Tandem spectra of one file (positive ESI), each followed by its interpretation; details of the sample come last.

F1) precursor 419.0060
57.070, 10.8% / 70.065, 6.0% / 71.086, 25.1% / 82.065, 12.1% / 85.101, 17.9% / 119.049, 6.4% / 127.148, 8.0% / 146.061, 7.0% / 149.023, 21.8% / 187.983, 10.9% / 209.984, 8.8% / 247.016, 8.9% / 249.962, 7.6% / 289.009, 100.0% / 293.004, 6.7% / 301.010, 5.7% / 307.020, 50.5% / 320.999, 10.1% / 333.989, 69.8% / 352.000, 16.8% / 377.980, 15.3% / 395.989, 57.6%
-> Low-mass fragments fit 127.148 C9H19+, 85.101 C6H13+, 82.065 C5H8N+, 71.086 C5H11+, 70.065 C4H8N+, 57.070 C4H9+. tR 5.8 min.

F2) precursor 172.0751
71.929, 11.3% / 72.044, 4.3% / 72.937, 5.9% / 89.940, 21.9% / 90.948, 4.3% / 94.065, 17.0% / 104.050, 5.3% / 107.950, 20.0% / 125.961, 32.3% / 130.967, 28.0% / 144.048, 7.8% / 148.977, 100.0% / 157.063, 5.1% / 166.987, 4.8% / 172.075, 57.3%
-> Ion formula probably C11H10NO+. May be an in-source fragment. tR 5.9 min.

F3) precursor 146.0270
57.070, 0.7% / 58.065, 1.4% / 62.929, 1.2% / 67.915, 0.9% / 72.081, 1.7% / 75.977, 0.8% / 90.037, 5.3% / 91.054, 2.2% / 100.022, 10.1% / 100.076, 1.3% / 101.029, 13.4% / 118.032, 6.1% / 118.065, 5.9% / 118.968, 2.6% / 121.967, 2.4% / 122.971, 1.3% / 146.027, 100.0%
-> Ion formula probably C5H8NO2S+. The call may need more than this one scan. Confidence 0.83. tR 6.0 min.
Fragment ions: m/z 58.065 C3H8N+ (loss of C2O2S); m/z 90.037 C3H8NS+ (loss of C2O2); m/z 100.022 C4H6NS+ (loss of CH2O2); m/z 118.032 C4H8NOS+ (loss of CO); m/z 146.027 C5H8NO2S+ precursor
Possible structures (probability): 2-methylidene-1,3-thiazolidine-4-carboxylic acid, C=C1NC(C(=O)O)CS1 as [M+H]+ (0.22); N-acetyl-l-cysteine, CC(=O)NC(CS)C(=O)O as [M+H-H2O]+ (0.03); not listed (0.75)

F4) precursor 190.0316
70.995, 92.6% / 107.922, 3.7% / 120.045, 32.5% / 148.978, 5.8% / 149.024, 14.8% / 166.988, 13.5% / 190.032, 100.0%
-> Ion formula probably C10H8NOS+. This scan alone may not settle the call. Confidence 0.51. tR 6.0 min.
Fragment ions: m/z 70.995 C3H3S+; m/z 120.045 C7H6NO+ (loss of C3H2S); m/z 190.032 C10H8NOS+ precursor
Possible structures for C10H9NO2S [M+H-H2O]+ (probability): Aeruginol, OCc1csc(-c2ccccc2O)n1 (0.35); not listed (0.65)

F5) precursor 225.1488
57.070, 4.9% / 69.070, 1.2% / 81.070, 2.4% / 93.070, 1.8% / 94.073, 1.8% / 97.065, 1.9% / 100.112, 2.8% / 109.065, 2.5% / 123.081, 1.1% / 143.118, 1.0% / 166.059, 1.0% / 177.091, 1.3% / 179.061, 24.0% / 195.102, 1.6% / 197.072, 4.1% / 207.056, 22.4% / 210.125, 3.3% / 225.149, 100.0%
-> Ion formula probably C13H21O3+. The call may need more than this one scan. tR 6.1 min.

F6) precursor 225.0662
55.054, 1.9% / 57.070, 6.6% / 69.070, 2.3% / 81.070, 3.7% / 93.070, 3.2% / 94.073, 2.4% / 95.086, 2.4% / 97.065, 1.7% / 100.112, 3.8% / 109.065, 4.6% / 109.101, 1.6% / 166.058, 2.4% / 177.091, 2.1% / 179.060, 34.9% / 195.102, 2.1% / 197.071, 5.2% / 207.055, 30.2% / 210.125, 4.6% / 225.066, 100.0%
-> Tentatively phenazine-1-carboxylic acid, O=C(O)c1cccc2nc3ccccc3nc12 (C13H8N2O2, [M+H]+). The call may need more than this one scan. Confidence 0.63. tR 6.1 min.
Fragment ions: m/z 179.060 C12H7N2+ (loss of CH2O2); m/z 197.071 C12H9N2O+ (loss of CO); m/z 207.055 C13H7N2O+ (loss of H2O); m/z 225.066 C13H9N2O2+ precursor
Possible structures for C13H8N2O2 [M+H]+ (probability): phenazine-1-carboxylic acid, O=C(O)c1cccc2nc3ccccc3nc12 (0.63); not listed (0.37)

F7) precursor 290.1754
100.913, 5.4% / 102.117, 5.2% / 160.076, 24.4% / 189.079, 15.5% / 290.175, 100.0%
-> Ion formula probably C17H24NO3+. Confidence 0.90. tR 6.2 min.
Fragment ions: m/z 160.076 C10H10NO+; m/z 189.079 C11H11NO2+•; m/z 290.175 C17H24NO3+ precursor

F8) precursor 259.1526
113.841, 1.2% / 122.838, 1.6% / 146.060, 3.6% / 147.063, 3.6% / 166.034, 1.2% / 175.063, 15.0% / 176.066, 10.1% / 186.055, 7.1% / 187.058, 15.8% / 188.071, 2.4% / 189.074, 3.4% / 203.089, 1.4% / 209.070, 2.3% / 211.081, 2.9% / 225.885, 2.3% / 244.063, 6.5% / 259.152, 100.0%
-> The ion is C16H20NO2+. The selected precursor is its M+1 isotope peak. tR 6.4 min.

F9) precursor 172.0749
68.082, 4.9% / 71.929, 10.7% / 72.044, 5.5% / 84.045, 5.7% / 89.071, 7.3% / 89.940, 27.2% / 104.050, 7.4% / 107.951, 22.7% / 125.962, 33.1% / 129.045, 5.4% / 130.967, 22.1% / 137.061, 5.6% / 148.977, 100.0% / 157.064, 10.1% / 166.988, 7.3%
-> Low-mass fragments fit 129.045 C8H5N2+, 104.050 C7H6N+, 84.045 C4H6NO+, 72.044 C3H6NO+. tR 6.6 min.

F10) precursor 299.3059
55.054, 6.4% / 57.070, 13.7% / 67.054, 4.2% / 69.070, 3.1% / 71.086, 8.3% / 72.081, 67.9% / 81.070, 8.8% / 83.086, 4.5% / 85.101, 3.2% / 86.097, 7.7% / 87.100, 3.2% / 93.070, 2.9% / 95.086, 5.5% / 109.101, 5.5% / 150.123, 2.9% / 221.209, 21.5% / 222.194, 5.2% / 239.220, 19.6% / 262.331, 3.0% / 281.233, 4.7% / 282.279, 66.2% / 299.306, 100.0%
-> C18H39N2O+; most likely C18H38N2O as [M+H]+. No structure assigned. Confidence 0.84. tR 6.6 min.
Fragment ions: m/z 55.054 C4H7+; m/z 57.070 C4H9+; m/z 67.054 C5H7+; m/z 69.070 C5H9+; m/z 71.086 C5H11+; m/z 72.081 C4H10N+; m/z 81.070 C6H9+; m/z 83.086 C6H11+; m/z 85.101 C6H13+; m/z 86.097 C5H12N+; m/z 93.070 C7H9+; m/z 95.086 C7H11+; m/z 109.101 C8H13+; m/z 282.279 C18H36NO+ (loss of NH3); m/z 299.306 C18H39N2O+ precursor

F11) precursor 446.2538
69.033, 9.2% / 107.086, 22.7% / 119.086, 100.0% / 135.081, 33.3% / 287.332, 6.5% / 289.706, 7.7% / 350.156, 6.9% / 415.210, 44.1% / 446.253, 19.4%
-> C25H36NO6+; most likely C25H32O6 as [M+NH4]+. No structure assigned. Confidence 0.87. tR 6.7 min.
Fragment ions: m/z 69.033 C4H5O+; m/z 107.086 C8H11+; m/z 119.086 C9H11+; m/z 135.081 C9H11O+; m/z 415.210 C24H31O6+ (loss of CH5N); m/z 446.253 C25H36NO6+ precursor
Possible structures for C25H32O6 [M+NH4]+ (probability): Cc1ccc(C2OC(C(O)CO)C3OC(c4ccc(C)c(C)c4)OC(C)C3O2)cc1C (0.13); Cc1ccc(C2OC3COC(c4ccc(C(C)C)cc4)OC3C(C(O)CO)O2)cc1C (0.09); Cc1ccc(C2OCC3OC(c4ccc(C(C)C)cc4)OC(C(O)CO)C3O2)cc1C (0.05); not listed (0.73)

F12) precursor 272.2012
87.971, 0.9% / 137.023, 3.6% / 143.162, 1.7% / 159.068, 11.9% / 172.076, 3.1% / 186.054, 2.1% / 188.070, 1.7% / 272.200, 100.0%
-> C18H26NO+; most likely C18H25NO as [M+H]+. No structure assigned. Likely class: Quinolines and derivatives. Confidence 0.81. tR 6.8 min.
Fragment ions: m/z 159.068 C10H9NO+•; m/z 172.076 C11H10NO+; m/z 272.200 C18H26NO+ precursor
Possible structures for C18H25NO [M+H]+ (probability): 2-Nonylquinolin-4(1h)-One, CCCCCCCCCc1cc(=O)c2ccccc2[nH]1 (0.23); not listed (0.77)

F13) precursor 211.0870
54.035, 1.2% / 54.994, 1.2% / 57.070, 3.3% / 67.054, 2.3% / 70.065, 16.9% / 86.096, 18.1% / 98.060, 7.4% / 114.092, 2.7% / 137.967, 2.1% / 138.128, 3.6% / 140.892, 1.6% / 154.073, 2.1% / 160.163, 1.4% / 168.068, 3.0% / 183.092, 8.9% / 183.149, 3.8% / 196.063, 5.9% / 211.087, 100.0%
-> The ion is C13H11N2O+. tR 6.9 min.

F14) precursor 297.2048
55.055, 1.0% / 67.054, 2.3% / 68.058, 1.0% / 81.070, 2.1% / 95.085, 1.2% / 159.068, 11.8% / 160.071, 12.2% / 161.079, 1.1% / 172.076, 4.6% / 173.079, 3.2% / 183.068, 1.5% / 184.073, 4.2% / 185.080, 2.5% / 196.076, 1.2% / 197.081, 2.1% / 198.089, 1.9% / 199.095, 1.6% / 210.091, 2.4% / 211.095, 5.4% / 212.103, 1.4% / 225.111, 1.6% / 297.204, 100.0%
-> Low-mass fragments fit 95.085 C7H11+, 81.070 C6H9+, 67.054 C5H7+, 55.055 C4H7+. tR 6.9 min.

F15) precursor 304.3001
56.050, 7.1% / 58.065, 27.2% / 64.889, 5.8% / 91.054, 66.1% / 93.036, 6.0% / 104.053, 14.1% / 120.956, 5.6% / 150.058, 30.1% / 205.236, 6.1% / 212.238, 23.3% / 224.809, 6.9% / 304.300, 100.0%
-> [M]+ of C21H38N; a weak lead is Benzododecinium, CCCCCCCCCCCC[N+](C)(C)Cc1ccccc1 or something close to it. The call may need more than this one scan. Confidence 0.58. tR 6.9 min.
Fragment ions: m/z 56.050 C3H6N+; m/z 58.065 C3H8N+; m/z 91.054 C7H7+; m/z 212.238 C14H30N+ (loss of C7H8); m/z 304.300 C21H38N+ precursor
Possible structures for C21H38N [M]+ (probability): Benzododecinium, CCCCCCCCCCCC[N+](C)(C)Cc1ccccc1 (0.58); not listed (0.42)

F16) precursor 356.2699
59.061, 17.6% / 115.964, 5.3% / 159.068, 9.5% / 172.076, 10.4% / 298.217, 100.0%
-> Formula candidates: C22H34N3O+, score 0.84. Top candidate: [M+H]+ of C22H33N3O. If C22H34N3O+: fragments: 298.217 C20H28NO+, 172.076 C11H10NO+, 59.061 C2H7N2+. tR 6.9 min.

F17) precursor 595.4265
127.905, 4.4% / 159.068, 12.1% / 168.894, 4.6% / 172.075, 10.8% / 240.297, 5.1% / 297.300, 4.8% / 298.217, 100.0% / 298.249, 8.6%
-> Ion formula probably C40H55N2O2+. Confidence 0.62. tR 6.9 min.
Fragment ions: m/z 159.068 C10H9NO+•; m/z 172.075 C11H10NO+; m/z 298.217 C20H28NO+

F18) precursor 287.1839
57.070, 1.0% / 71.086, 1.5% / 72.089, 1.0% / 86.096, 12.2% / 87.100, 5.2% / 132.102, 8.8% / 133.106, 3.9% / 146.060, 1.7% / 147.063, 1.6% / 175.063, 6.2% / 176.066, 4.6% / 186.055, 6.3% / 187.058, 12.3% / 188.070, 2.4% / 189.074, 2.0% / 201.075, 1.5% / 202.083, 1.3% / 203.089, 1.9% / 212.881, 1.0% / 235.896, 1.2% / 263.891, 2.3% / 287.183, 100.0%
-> C18H24NO2+; most likely C18H23NO2 as [M+H]+. No structure assigned. Likely class: Quinolines and derivatives. The selected precursor is its M+1 isotope peak. Confidence 0.90. tR 7.2 min.

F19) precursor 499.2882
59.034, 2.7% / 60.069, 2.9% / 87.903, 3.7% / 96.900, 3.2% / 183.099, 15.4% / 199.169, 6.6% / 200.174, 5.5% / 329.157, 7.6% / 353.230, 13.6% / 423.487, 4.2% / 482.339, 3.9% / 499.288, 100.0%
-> Ion formula probably C24H44NaO9+. Confidence 0.66. tR 7.3 min.
Fragment ions: m/z 183.099 C8H16NaO3+; m/z 199.169 C12H23O2+; m/z 329.157 C14H26NaO7+; m/z 353.230 C18H34NaO5+; m/z 499.288 C24H44NaO9+ precursor
Possible structures for C24H44O9 [M+Na]+ (probability): CCCCCCCC(CC(=O)O)OC(=O)CC(CCCCC)OC1OC(C)C(O)C(O)C1O (0.17); not listed (0.83)

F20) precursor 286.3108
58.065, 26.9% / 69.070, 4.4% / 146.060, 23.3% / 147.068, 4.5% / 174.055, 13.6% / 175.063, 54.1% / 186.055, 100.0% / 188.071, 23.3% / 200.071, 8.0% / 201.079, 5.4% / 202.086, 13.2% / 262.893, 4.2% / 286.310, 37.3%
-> The ion is C18H40NO+. This scan alone may not settle the call. tR 7.4 min.

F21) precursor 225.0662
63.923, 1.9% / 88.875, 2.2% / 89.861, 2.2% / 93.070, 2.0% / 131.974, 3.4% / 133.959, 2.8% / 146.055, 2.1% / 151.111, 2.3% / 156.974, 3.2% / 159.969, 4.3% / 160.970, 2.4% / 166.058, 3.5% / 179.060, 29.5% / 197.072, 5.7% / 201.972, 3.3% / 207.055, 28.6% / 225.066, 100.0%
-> Tentatively phenazine-1-carboxylic acid, O=C(O)c1cccc2nc3ccccc3nc12 (C13H8N2O2, [M+H]+). The call may need more than this one scan. Confidence 0.63. tR 7.4 min.
Fragment ions: m/z 179.060 C12H7N2+ (loss of CH2O2); m/z 197.072 C12H9N2O+ (loss of CO); m/z 207.055 C13H7N2O+ (loss of H2O); m/z 225.066 C13H9N2O2+ precursor
Possible structures for C13H8N2O2 [M+H]+ (probability): phenazine-1-carboxylic acid, O=C(O)c1cccc2nc3ccccc3nc12 (0.63); not listed (0.37)

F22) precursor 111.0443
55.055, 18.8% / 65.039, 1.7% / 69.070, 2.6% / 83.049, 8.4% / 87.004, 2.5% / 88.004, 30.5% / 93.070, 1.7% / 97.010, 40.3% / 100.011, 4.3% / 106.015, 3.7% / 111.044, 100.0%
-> C6H7O2+; most likely C6H6O2 as [M+H]+. No structure assigned. tR 7.6 min.

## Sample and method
Organism or sample type: Pseudomonas aeruginosa
Instrument: Q Exactive
Medium: Lysogeny Broth (LB)
Strain: isolate VVP3
Material: culture
Health: cystic fibrosis clinical isolate
Extract: ethanol
Study: P aeruginosa specialized metabolome
